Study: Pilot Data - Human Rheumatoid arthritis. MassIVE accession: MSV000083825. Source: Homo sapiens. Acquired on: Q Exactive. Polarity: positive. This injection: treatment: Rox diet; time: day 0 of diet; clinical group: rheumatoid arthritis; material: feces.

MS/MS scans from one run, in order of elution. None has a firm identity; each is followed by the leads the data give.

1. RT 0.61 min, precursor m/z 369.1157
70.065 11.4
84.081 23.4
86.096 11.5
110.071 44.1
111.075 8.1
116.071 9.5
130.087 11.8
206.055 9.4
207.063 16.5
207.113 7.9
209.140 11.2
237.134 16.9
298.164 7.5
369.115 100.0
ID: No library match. Formula candidates: C13H17N6O7+ (77% of fragment height). Precursor loses C6H10O5 to 207.063. Small ions: 130.087 C6H12NO2+, 116.071 C5H10NO2+, 110.071 C5H8N3+, 86.096 C5H12N+, 84.081 C5H10N+, 70.065 C4H8N+.

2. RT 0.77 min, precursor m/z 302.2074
70.065 11.6 C4H8N+
72.081 63.3 C4H10N+
84.081 12.7 C5H10N+
86.097 100.0 C5H12N+
129.102 9.6 C6H13N2O+
173.051 5.8
185.165 77.1 C10H21N2O+
203.140 11.4 C9H19N2O3+ (C5H9NO lost)
213.160 19.7 C11H21N2O2+ (C3H7NO2 lost)
218.966 5.9
225.076 8.7
273.115 10.2
275.093 6.5
ID: Tentatively Ile-Val-Ala, CCC(C)C(N)C(=O)NC(C(=O)NC(C)C(=O)O)C(C)C or a related isomer (C14H27N3O4, [M+H]+). Estimated probability 0.51.
Structure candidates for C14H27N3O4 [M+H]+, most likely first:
  Ile-Val-Ala, CCC(C)C(N)C(=O)NC(C(=O)NC(C)C(=O)O)C(C)C: 24%
  Val-Ile-Ala, CCC(C)C(NC(=O)C(N)C(C)C)C(=O)NC(C)C(=O)O: 4%
  Leu-Val-Ala, CC(C)CC(N)C(=O)NC(C(=O)NC(C)C(=O)O)C(C)C: 3%
  something else: 69%

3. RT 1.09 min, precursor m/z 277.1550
72.081 2.6
84.045 8.3 C4H6NO+
87.044 4.0
120.081 25.4 C8H10N+
132.044 11.5 C8H6NO+
136.076 8.0 C8H10NO+
146.060 12.6 C9H8NO+
166.087 9.5 C9H12NO2+
186.092 4.9 C12H12NO+ (C3H9NO2 lost)
190.086 31.8 C11H12NO2+ (C4H9NO lost)
218.081 100.0 C12H12NO3+ (C3H9N lost)
231.113 9.0 C13H15N2O2+ (C2H6O lost)
248.860 2.9
277.155 65.8 C15H21N2O3+ (precursor)
ID: Best ion formula, uncertain: C15H21N2O3+. Another ion of the same compound would help confirm this. Estimated probability 0.62.

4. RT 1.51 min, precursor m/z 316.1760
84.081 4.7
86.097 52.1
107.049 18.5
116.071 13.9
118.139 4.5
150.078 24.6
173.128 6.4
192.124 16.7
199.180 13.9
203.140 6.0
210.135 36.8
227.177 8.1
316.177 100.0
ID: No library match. No formula scored well. Small ions: 150.078 C6H8N5+, 116.071 C5H10NO2+, 107.049 C7H7O+, 86.097 C5H12N+, 84.081 C5H10N+.

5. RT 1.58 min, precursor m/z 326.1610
70.066 2.0
107.049 19.1 C7H7O+
129.941 2.3
148.062 10.9 C6H6N5+
220.119 100.0 C10H14N5O+
233.038 2.9
249.982 2.3
308.026 9.3
326.161 62.3 C17H20N5O2+ (precursor)
ID: Best ion formula, uncertain: C17H20N5O2+. Estimated probability 0.67.
Structure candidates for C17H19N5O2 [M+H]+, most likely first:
  4-[[[9-(oxan-2-yl)purin-6-yl]amino]methyl]phenol, Oc1ccc(CNc2ncnc3c2ncn3C2CCCCO2)cc1: 43%
  2-[[[9-(oxan-2-yl)purin-6-yl]amino]methyl]phenol, Oc1ccccc1CNc1ncnc2c1ncn2C1CCCCO1: 3%
  something else: 54%

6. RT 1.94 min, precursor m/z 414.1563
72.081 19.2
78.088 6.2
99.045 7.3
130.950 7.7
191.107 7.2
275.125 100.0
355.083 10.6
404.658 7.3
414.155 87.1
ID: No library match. No formula scored well. Precursor loses C3H9N to 355.083. Small ions: 99.045 C5H7O2+, 72.081 C4H10N+.

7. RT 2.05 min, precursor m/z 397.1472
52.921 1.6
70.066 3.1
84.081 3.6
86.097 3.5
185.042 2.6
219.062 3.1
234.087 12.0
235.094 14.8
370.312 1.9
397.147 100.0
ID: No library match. No formula scored well. Precursor loses C6H10O5 to 235.094. Small ions: 86.097 C5H12N+, 84.081 C5H10N+, 70.066 C4H8N+.

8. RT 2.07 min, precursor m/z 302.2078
70.066 7.3 C4H8N+
72.081 22.4 C4H10N+
84.081 7.9 C5H10N+
86.097 100.0 C5H12N+
118.087 7.0 C5H12NO2+
120.081 13.2 C8H10N+
120.836 2.9
143.118 18.9 C7H15N2O+
157.134 77.7 C8H17N2O+
171.113 8.9 C8H15N2O2+
185.129 39.0 C9H17N2O2+
219.918 3.0
231.171 4.6 C11H23N2O3+ (C3H5NO lost)
246.024 2.9
ID: Tentatively Ala-Ile-Val, CCC(C)C(NC(=O)C(C)N)C(=O)NC(C(=O)O)C(C)C or a related isomer (C14H27N3O4, [M+H]+). Estimated probability 0.57.
Structure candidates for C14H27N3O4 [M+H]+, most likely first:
  Ala-Ile-Val, CCC(C)C(NC(=O)C(C)N)C(=O)NC(C(=O)O)C(C)C: 57%
  Ala-Leu-Val, CC(C)CC(NC(=O)C(C)N)C(=O)NC(C(=O)O)C(C)C: 6%
  something else: 37%

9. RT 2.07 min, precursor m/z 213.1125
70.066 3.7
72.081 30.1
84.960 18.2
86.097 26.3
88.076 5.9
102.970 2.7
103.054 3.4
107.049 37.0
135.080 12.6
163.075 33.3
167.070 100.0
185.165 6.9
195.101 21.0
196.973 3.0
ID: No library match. No formula scored well. Precursor loses H2O to 195.101, C2H6O to 167.070. Small ions: 167.070 C9H11O3+, 135.080 C9H11O+, 107.049 C7H7O+, 88.076 C4H10NO+, 72.081 C4H10N+.

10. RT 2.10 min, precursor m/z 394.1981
69.070 7.0 C5H9+
70.066 8.8 C4H8N+
71.013 3.6
84.081 12.6 C5H10N+
86.097 100.0 C5H12N+
116.070 6.4 C5H10NO2+
120.081 83.3 C8H10N+
129.102 8.2 C6H13N2O+
228.226 6.0
233.165 60.5 C14H21N2O+
261.161 12.5
281.112 17.1 C13H17N2O5+
300.306 6.1
ID: Tentatively Ile-Phe-Asp, CCC(C)C(N)C(=O)NC(Cc1ccccc1)C(=O)NC(CC(=O)O)C(=O)O or a related isomer (C19H27N3O6, [M+H]+). Likely class: Carboxylic acids and derivatives. Estimated probability 0.52.
Structure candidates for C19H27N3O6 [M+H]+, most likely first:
  Ile-Phe-Asp, CCC(C)C(N)C(=O)NC(Cc1ccccc1)C(=O)NC(CC(=O)O)C(=O)O: 52%
  Leu-Phe-Asp, CC(C)CC(N)C(=O)NC(Cc1ccccc1)C(=O)NC(CC(=O)O)C(=O)O: 9%
  something else: 39%

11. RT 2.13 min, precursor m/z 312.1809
70.065 2.9
84.081 4.3 C5H10N+
86.096 5.1 C5H12N+
87.044 49.5 C4H7O2+
116.071 2.0
129.102 2.7
148.112 2.0
167.070 100.0 C9H11O3+
191.106 2.7
247.910 1.8
253.107 17.9 C13H17O5+ (C3H9N lost)
253.143 5.8 C14H21O4+ (C2H5NO lost)
281.004 1.8
312.181 43.9 C16H26NO5+ (precursor)
ID: Likely formula C16H26NO5 ([M]+, ion C16H26NO5+). Estimated probability 0.73.

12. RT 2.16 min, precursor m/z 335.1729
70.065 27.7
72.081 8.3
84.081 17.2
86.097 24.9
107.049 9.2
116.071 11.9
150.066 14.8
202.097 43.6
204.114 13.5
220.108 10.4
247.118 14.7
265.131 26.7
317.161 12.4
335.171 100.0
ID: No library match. No formula scored well. Small ions: 116.071 C5H10NO2+, 107.049 C7H7O+, 86.097 C5H12N+, 84.081 C5H10N+, 72.081 C4H10N+, 70.065 C4H8N+.

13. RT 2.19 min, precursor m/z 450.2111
70.066 9.6 C4H8N+
84.044 3.1
84.081 3.9
86.097 4.6 C5H12N+
110.072 2.5
116.071 2.7
130.171 2.2
151.039 11.6 C8H7O3+
195.065 100.0 C10H11O4+
272.028 2.5
358.174 2.8
391.140 10.8 C20H23O8+ (C3H9N lost)
418.889 2.5
ID: Likely formula C23H32NO8 ([M]+, ion C23H32NO8+). Likely class: Benzene and substituted derivatives. Estimated probability 0.82.
Structure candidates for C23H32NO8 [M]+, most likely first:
  COc1cc(C(O)C(CO)Oc2ccc(C(=O)OCC[N+](C)(C)C)cc2OC)ccc1O (in silico): 20%
  something else: 80%

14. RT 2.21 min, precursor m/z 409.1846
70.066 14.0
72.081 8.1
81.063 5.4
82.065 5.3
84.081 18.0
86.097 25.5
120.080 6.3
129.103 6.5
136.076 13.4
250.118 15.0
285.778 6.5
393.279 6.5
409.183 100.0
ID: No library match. No formula scored well. Small ions: 136.076 C8H10NO+, 120.080 C8H10N+, 86.097 C5H12N+, 84.081 C5H10N+, 82.065 C5H8N+, 72.081 C4H10N+, 70.066 C4H8N+.

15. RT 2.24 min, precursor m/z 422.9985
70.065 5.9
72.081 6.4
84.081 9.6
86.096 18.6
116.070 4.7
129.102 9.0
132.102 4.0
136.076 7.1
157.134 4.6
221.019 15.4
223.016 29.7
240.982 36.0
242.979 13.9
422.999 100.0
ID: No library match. No formula scored well. Small ions: 157.134 C8H17N2O+, 136.076 C8H10NO+, 132.102 C6H14NO2+, 129.102 C6H13N2O+, 116.070 C5H10NO2+, 86.096 C5H12N+, 84.081 C5H10N+, 72.081 C4H10N+, 70.065 C4H8N+.
